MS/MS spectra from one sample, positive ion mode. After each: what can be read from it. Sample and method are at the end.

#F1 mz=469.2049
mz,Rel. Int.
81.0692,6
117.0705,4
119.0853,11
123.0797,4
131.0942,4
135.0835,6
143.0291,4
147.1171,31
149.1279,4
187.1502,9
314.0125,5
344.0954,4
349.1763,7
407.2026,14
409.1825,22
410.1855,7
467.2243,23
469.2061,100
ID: Precursor loses C2H4O2 to 409.1825. By mass alone: 149.1279 C6H17N2O2+, 147.1171 C11H15+, 119.0853 C9H11+, 81.0692 C6H9+. tR 5.0 min.

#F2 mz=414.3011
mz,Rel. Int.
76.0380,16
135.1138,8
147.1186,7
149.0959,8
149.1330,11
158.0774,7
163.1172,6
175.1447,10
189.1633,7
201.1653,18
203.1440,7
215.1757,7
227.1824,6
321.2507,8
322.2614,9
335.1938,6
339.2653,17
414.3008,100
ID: Composition C26H40NO3+; not identified further. Possibly formed in the source. tR 4.9 min.

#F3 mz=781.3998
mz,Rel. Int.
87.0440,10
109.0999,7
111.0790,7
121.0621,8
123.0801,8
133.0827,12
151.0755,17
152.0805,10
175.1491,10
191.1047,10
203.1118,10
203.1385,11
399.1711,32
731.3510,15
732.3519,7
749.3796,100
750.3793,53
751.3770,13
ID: Tentative composition C41H57N4O11+. A better scan would help confirm this. tR 5.1 min.

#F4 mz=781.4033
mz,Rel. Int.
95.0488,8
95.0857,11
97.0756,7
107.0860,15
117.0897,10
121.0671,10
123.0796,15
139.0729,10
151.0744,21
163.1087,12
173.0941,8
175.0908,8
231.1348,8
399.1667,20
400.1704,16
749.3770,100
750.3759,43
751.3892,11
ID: Tentative composition C41H57N4O11+. tR 5.1 min.
Peaks: m/z 95.0488 C6H7O+; m/z 95.0857 C7H11+; m/z 97.0756 C5H9N2+; m/z 107.0860 C8H11+; m/z 117.0897 C6H13O2+; m/z 123.0796 C8H11O+; m/z 151.0744 C9H11O2+; m/z 163.1087 C9H13N3+•; m/z 400.1704 C17H26N3O8+; m/z 750.3759 C40H54N4O10+•; m/z 751.3892 C40H55N4O10+

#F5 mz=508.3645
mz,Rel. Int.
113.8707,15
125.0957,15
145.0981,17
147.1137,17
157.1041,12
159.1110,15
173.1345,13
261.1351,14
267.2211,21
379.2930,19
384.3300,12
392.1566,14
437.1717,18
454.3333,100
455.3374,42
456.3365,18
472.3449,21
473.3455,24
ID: Tentative composition C29H50NO6+. tR 5.1 min.

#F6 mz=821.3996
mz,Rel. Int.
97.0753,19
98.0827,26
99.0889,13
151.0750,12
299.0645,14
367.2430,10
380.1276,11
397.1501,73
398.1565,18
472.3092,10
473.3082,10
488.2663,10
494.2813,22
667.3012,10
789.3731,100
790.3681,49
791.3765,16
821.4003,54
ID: Precursor loses CH4O to 789.3731. By mass alone: 97.0753 C5H9N2+. tR 4.9 min.

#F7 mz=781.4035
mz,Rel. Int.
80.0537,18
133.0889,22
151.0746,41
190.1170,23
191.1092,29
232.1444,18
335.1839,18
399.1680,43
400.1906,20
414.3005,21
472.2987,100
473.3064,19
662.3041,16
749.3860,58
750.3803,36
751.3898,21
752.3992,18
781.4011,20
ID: [M+H]+ of C41H56N4O11; best candidate, uncertain: 25-O-Desacetyl rifabutin, COC1C=COC2(C)Oc3c(C)c(O)c4c(O)c(c(C=NN5CCN(C)CC5)c(O)c4c3C2=O)NC(=O)C(C)=CC=CC(C)C(O)C(C)C(O)C(C)C(O)C1C. A better scan would help confirm this. tR 4.9 min.
Chance of each structure for C41H56N4O11 [M+H]+: 0.56 25-O-Desacetyl rifabutin, COC1C=COC2(C)Oc3c(C)c(O)c4c(O)c(c(C=NN5CCN(C)CC5)c(O)c4c3C2=O)NC(=O)C(C)=CC=CC(C)C(O)C(C)C(O)C(C)C(O)C1C; 0.44 none of these
Peaks: m/z 151.0746 C9H11O2+; m/z 190.1170 C7H16N3O3+; m/z 232.1444 C13H18N3O+; m/z 472.2987 C23H42N3O7+; m/z 662.3041 C36H44N3O9+; m/z 750.3803 C40H54N4O10+•; m/z 751.3898 C40H55N4O10+; m/z 752.3992 C40H56N4O10+•; m/z 781.4011 C41H57N4O11+ precursor

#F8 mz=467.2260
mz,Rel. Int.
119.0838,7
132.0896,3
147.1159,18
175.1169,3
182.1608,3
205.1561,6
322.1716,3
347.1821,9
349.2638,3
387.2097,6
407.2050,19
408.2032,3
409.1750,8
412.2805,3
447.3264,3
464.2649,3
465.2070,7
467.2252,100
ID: Tentative composition C22H36NaO9+. A better scan would help confirm this. tR 5.0 min.

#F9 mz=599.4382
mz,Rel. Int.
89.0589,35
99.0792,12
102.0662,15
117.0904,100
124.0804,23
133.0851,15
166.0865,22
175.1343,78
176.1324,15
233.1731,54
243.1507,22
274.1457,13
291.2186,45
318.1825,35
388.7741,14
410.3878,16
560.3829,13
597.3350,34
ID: [M+H]+ of C30H62O11; best candidate, uncertain: PPG (10), CC(O)COC(C)COC(C)COC(C)COC(C)COC(C)COC(C)COC(C)COC(C)COC(C)CO. tR 5.2 min.

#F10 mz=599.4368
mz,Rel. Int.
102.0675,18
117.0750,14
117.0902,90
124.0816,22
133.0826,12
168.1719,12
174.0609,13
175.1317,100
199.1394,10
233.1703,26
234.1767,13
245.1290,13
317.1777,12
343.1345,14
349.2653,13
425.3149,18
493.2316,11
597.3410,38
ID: Composition C30H63O11+; not identified further. A better scan would help confirm this. tR 5.1 min.

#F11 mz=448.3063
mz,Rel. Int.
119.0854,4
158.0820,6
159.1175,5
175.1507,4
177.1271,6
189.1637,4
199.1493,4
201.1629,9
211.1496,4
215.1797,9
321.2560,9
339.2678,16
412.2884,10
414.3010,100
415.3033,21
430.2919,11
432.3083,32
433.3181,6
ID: Composition C26H42NO5+; not identified further. tR 4.9 min.

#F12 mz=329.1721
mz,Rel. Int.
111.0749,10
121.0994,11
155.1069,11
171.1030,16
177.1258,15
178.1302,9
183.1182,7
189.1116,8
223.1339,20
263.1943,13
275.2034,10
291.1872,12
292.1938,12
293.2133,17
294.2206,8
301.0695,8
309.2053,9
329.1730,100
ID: Tentative composition C18H26NaO4+. Another ion of the same compound would help confirm this. tR 5.0 min.

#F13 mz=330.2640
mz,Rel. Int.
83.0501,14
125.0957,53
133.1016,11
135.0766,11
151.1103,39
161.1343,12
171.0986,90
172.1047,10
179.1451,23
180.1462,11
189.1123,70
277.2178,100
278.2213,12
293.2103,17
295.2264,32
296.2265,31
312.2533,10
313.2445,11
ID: Composition C18H36NO4+; not identified further. tR 5.1 min.

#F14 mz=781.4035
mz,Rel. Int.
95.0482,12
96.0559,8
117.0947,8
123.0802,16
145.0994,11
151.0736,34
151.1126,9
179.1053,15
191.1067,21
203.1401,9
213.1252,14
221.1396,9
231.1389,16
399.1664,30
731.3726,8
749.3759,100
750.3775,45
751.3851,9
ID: [M+H]+ of C41H56N4O11; best candidate, uncertain: 25-O-Desacetyl rifabutin, COC1C=COC2(C)Oc3c(C)c(O)c4c(O)c(c(C=NN5CCN(C)CC5)c(O)c4c3C2=O)NC(=O)C(C)=CC=CC(C)C(O)C(C)C(O)C(C)C(O)C1C. tR 5.1 min.
Chance of each structure for C41H56N4O11 [M+H]+: 0.62 25-O-Desacetyl rifabutin, COC1C=COC2(C)Oc3c(C)c(O)c4c(O)c(c(C=NN5CCN(C)CC5)c(O)c4c3C2=O)NC(=O)C(C)=CC=CC(C)C(O)C(C)C(O)C(C)C(O)C1C; 0.38 none of these
Peaks: m/z 95.0482 C6H7O+; m/z 96.0559 C4H6N3+; m/z 123.0802 C8H11O+; m/z 151.0736 C7H9N3O+•; m/z 179.1053 C11H15O2+; m/z 191.1067 C12H15O2+; m/z 749.3759 C40H53N4O10+; m/z 751.3851 C40H55N4O10+

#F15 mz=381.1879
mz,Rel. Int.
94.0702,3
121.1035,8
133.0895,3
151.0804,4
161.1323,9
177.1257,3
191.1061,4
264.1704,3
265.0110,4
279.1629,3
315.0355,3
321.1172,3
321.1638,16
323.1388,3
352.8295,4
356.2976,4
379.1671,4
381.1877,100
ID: Tentative composition C18H30NaO7+. A better scan would help confirm this. tR 4.8 min.

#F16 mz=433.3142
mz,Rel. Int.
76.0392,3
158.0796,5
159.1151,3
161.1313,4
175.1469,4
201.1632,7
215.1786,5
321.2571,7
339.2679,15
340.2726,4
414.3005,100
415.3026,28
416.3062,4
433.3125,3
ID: Composition C23H45O7+; not identified further. Possibly formed in the source. tR 4.9 min.

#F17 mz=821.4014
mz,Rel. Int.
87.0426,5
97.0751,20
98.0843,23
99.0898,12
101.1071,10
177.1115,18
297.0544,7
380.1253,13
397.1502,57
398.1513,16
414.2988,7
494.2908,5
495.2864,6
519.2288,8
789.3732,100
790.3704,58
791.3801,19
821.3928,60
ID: Precursor loses CH4O to 789.3732. By mass alone: 101.1071 C5H13N2+, 97.0751 C5H9N2+. tR 4.9 min.

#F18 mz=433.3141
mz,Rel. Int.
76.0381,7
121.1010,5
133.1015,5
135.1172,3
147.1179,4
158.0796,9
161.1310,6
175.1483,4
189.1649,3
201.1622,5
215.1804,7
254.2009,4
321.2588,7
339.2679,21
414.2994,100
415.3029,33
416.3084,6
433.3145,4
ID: Composition C23H45O7+; not identified further. Possibly formed in the source. tR 4.9 min.

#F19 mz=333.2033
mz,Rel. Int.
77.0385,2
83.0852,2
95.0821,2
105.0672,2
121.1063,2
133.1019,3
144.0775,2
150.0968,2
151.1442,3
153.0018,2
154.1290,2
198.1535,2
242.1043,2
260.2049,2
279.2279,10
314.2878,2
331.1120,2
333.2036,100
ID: Tentative composition C18H30NaO4+. Another ion of the same compound would help confirm this. tR 5.0 min.

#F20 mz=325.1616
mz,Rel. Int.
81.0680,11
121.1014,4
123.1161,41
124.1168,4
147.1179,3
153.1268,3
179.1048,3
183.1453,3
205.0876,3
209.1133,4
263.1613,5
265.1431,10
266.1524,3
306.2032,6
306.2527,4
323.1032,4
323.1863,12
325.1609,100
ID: Tentative composition C15H26NaO6+. tR 5.1 min.
Peaks: m/z 121.1014 C9H13+; m/z 123.1161 C9H15+; m/z 153.1268 C10H17O+; m/z 179.1048 C11H15O2+; m/z 209.1133 C10H18NaO3+; m/z 263.1613 C14H24NaO3+; m/z 265.1431 C15H21O4+; m/z 325.1609 C15H26NaO6+ precursor

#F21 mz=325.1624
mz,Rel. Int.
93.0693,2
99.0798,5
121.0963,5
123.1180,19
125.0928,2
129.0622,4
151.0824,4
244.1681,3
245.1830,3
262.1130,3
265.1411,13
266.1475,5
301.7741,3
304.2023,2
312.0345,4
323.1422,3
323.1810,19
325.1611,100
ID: Tentative composition C15H26NaO6+. A better scan would help confirm this. tR 5.1 min.

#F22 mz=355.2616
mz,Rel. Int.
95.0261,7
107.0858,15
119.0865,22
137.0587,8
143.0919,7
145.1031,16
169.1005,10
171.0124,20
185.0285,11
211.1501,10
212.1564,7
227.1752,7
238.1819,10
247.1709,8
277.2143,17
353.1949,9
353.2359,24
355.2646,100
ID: Precursor loses C6H6 to 277.2143. By mass alone: 169.1005 C13H13+, 107.0858 C8H11+. tR 4.8 min.

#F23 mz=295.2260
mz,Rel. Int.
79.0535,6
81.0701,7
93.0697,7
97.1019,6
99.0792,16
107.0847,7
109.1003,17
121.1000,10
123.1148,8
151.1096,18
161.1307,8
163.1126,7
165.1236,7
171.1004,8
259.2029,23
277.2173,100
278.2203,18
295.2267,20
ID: Composition C18H31O3+; not identified further. tR 4.8 min.

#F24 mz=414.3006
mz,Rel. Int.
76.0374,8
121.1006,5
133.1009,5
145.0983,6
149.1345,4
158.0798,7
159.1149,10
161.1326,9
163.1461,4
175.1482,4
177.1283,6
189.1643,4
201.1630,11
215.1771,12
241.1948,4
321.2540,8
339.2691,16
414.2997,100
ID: Composition C26H40NO3+; not identified further. Possibly formed in the source. tR 4.9 min.

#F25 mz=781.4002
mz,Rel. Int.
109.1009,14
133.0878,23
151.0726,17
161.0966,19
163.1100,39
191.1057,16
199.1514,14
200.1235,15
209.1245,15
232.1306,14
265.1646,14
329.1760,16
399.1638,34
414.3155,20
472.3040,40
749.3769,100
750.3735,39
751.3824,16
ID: [M+H]+ of C41H56N4O11; best candidate, uncertain: 25-O-Desacetyl rifabutin, COC1C=COC2(C)Oc3c(C)c(O)c4c(O)c(c(C=NN5CCN(C)CC5)c(O)c4c3C2=O)NC(=O)C(C)=CC=CC(C)C(O)C(C)C(O)C(C)C(O)C1C. A better scan would help confirm this. tR 5.0 min.
Chance of each structure for C41H56N4O11 [M+H]+: 0.56 25-O-Desacetyl rifabutin, COC1C=COC2(C)Oc3c(C)c(O)c4c(O)c(c(C=NN5CCN(C)CC5)c(O)c4c3C2=O)NC(=O)C(C)=CC=CC(C)C(O)C(C)C(O)C(C)C(O)C1C; 0.44 none of these
Peaks: m/z 109.1009 C8H13+; m/z 151.0726 C7H9N3O+•; m/z 191.1057 C12H15O2+; m/z 414.3155 C30H40N+; m/z 472.3040 C28H42NO5+; m/z 749.3769 C40H53N4O10+

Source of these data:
Organism or sample type: Homo sapiens
Mass spectrometer: maXis
Study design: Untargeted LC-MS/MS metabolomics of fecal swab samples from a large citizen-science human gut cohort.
Material: feces
Clinical group: unhealthy (not otherwise specified)
Extract: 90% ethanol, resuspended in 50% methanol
Project: AmericanGut3K dataset
Tags: Fecal
Repository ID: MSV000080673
